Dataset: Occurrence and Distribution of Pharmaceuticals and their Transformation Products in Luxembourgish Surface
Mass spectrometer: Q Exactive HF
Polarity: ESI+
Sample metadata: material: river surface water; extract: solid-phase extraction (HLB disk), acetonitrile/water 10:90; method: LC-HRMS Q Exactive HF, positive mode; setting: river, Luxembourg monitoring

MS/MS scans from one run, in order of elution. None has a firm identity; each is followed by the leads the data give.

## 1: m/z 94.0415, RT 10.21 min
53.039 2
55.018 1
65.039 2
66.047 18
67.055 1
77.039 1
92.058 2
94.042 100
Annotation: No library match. No confident formula. Neutral losses: CO to 66.047. By mass alone: 65.039 C5H5+, 55.018 C3H3O+, 53.039 C4H5+.

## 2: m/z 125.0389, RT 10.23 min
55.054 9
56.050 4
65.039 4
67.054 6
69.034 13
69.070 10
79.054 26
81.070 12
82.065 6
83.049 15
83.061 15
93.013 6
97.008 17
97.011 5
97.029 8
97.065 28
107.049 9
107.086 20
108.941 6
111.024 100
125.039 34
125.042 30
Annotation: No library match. No confident formula. Neutral losses: C2H4 to 97.008.

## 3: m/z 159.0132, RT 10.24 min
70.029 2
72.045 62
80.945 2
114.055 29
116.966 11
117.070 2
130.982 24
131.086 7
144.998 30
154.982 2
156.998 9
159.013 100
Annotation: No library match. No confident formula. Neutral losses: C2H4 to 130.982, C3H6 to 116.966.

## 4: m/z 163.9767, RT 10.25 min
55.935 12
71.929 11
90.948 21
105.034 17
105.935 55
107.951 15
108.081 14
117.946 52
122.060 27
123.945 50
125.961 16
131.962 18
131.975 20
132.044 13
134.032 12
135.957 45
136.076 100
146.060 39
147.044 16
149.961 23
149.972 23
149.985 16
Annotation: Reads as inorganic or metal-containing ion. (p = 0.80)

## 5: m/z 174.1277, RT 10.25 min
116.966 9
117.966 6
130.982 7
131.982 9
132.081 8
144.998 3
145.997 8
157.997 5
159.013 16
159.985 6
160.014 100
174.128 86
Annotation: Ion formula probably C12H16N+. Another ion of the same compound would help confirm this. Some main peaks are unassigned, so the spectrum may be mixed.

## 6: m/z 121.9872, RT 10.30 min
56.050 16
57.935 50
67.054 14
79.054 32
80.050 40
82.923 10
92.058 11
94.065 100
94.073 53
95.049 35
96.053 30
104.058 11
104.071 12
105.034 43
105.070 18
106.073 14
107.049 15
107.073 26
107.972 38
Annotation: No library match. No confident formula.

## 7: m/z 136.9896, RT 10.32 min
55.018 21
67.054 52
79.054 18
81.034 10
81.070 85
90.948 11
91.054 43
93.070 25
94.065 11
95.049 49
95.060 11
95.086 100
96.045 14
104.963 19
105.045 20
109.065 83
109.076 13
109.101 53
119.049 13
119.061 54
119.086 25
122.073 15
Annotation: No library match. No confident formula. Neutral losses: CH4O to 104.963, C2H6O to 90.948. By mass alone: 55.018 C3H3O+.

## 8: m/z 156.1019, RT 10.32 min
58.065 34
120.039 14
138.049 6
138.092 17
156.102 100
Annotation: Likely formula C8H13NO2 ([M+H]+, ion C8H14NO2+). (p = 0.87).
Fragment ions: 58.065 C3H8N+ (C5H6O2 lost); 138.092 C8H12NO+ (H2O lost); 156.102 C8H14NO2+ (precursor)
Structure candidates for C8H13NO2 [M+H]+, most likely first: 2-ethyl-1,2,3,6-tetrahydropyridine-5-carboxylic acid, CCC1CC=C(C(=O)O)CN1, p=0.13; 9-methyl-3-oxa-9-azabicyclo[3.3.1]nonan-7-one, CN1C2COCC1CC(=O)C2, p=0.05; none of these, p=0.82

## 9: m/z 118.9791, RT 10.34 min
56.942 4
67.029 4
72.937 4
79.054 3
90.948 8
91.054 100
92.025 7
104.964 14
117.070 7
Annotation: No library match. No confident formula.

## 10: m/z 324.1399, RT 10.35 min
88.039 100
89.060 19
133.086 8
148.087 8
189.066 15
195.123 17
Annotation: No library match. Formula candidates: C11H22N3O8+ (score 0.49, explains 97%). By mass alone: 133.086 C6H13O3+, 89.060 C4H9O2+, 88.039 C3H6NO2+.

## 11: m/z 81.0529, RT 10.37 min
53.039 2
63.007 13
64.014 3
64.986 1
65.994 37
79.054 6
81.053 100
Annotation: Ion formula probably C5H6N+. What was isolated is the M+1 isotope of that ion.

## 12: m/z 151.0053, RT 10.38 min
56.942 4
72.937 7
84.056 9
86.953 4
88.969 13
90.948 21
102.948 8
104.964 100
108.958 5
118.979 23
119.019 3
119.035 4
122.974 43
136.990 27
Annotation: Reads as inorganic or metal-containing ion. (p = 0.80)

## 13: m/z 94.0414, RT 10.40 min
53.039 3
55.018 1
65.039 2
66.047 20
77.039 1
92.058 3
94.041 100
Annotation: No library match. No confident formula. Neutral losses: CO to 66.047. By mass alone: 65.039 C5H5+, 53.039 C4H5+.

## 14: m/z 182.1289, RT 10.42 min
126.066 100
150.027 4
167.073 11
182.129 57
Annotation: Ion formula probably C9H16N3O+. (p = 0.68).
Fragment ions: 126.066 C5H8N3O+ (C4H8 lost); 182.129 C9H16N3O+ (precursor)

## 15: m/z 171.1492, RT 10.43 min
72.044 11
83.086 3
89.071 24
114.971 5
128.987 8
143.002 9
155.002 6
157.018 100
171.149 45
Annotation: Ion formula probably C9H19N2O+. Some main peaks are unassigned, so the spectrum may be mixed.

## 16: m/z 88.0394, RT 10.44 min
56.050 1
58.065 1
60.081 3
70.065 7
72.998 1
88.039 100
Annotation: Ion formula probably C3H6NO2+. May be an in-source fragment.

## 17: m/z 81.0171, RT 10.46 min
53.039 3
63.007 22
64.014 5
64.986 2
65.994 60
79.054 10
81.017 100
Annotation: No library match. No confident formula. Neutral losses: H2O to 63.007.

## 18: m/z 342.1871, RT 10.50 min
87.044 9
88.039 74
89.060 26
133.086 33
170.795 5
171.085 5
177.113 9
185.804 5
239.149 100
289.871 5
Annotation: Ion formula probably C12H28N3O8+. (p = 0.69).
Fragment ions: 87.044 C4H7O2+; 88.039 C3H6NO2+; 89.060 C4H9O2+; 133.086 C6H13O3+; 177.113 C8H17O4+ (C4H11N3O4 lost); 239.149 C10H23O6+ (C2H5N3O2 lost)

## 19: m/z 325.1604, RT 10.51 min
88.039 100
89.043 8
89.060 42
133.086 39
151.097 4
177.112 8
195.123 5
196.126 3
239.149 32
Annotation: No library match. Formula candidates: C12H25N2O8+ (score 0.83, explains 84%). Under C12H25N2O8+: main product ions: 239.149 C10H23O6+, 195.123 C8H19O5+, 177.112 C8H17O4+, 133.086 C6H13O3+, 89.060 C4H9O2+, 88.039 C3H6NO2+.

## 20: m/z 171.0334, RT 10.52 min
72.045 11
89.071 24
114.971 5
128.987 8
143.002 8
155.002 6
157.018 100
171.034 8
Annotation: Likely calcium adduct ion: CaC7H10NNa+. (p = 0.72)

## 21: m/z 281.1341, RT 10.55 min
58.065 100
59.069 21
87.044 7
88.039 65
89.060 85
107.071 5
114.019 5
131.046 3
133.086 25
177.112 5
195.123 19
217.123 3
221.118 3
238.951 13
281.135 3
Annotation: Likely formula C10H20N2O7 ([M+H]+, ion C10H21N2O7+). This scan alone may not settle the call. (p = 0.74).
Fragment ions: 58.065 C3H8N+; 87.044 C4H7O2+ (C6H14N2O5 lost); 88.039 C3H6NO2+ (C7H15NO5 lost); 89.060 C4H9O2+ (C6H12N2O5 lost); 107.071 C4H11O3+ (C6H10N2O4 lost); 114.019 C4H4NO3+ (C6H17NO4 lost); 133.086 C6H13O3+ (C4H8N2O4 lost); 177.112 C8H17O4+ (C2H4N2O3 lost); 195.123 C8H19O5+ (C2H2N2O2 lost); 281.135 C10H21N2O7+ (precursor)
Structure candidates for C10H20N2O7 [M+H]+, most likely first: 2-[2-[2-(2-carbamoyloxyethoxy)ethoxy]ethoxy]ethyl carbamate, NC(=O)OCCOCCOCCOCCOC(N)=O, p=0.25; NC(=O)NC(=O)OCCOCCOCCOCCO (in silico), p=0.09; none of these, p=0.66

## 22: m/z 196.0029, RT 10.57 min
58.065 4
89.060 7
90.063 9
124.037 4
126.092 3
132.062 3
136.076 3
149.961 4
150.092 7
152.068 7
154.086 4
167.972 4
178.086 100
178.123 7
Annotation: Likely iron adduct ion: FeC4H12O5+. This scan alone may not settle the call. (p = 0.95)
